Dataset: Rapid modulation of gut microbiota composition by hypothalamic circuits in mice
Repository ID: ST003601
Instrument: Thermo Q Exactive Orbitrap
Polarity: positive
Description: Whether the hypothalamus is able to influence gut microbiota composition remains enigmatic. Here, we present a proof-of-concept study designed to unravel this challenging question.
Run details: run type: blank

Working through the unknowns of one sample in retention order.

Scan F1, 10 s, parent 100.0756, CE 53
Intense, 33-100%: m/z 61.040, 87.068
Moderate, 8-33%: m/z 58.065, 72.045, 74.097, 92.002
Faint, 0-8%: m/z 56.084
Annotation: The ion is C5H10NO+. Some main peaks are unassigned, so the spectrum may be mixed.

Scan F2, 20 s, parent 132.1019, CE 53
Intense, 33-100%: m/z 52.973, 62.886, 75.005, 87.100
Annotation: The ion is C6H14NO2+. Some main peaks are unassigned, so the spectrum may be mixed.

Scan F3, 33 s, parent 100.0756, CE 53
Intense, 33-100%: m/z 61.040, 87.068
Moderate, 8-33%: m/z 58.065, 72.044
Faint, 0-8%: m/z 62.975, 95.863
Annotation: The ion is C5H10NO+. Some main peaks are unassigned, so the spectrum may be mixed.

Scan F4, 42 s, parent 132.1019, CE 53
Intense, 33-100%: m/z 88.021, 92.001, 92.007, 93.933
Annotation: The ion is C6H14NO2+. Some main peaks are unassigned, so the spectrum may be mixed.

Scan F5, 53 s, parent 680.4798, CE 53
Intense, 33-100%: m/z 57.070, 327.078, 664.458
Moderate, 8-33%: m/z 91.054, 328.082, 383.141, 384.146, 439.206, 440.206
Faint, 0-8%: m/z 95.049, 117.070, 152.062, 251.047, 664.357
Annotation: Tentative composition C42H67NO4P+.

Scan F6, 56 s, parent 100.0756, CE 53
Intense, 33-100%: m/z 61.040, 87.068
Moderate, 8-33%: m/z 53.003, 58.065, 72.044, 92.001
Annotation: The ion is C5H10NO+.
Peak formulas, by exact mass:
  53.003: C3HO+ (loss of C2H9N)
  58.065: C3H8N+ (loss of C2H2O)
  72.044: C3H6NO+ (loss of C2H4)

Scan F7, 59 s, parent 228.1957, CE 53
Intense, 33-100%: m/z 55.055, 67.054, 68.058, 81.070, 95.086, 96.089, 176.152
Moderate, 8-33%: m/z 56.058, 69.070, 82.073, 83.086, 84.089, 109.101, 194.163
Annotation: Tentative composition C13H26NO2+. This scan alone may not settle the call.
Peak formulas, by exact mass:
  55.055: C4H7+
  67.054: C5H7+
  69.070: C5H9+
  81.070: C6H9+
  83.086: C6H11+
  95.086: C7H11+
  109.101: C8H13+

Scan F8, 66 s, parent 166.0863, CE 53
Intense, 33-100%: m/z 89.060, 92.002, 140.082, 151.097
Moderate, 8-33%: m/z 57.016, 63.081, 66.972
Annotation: Tentative composition C9H12NO2+.
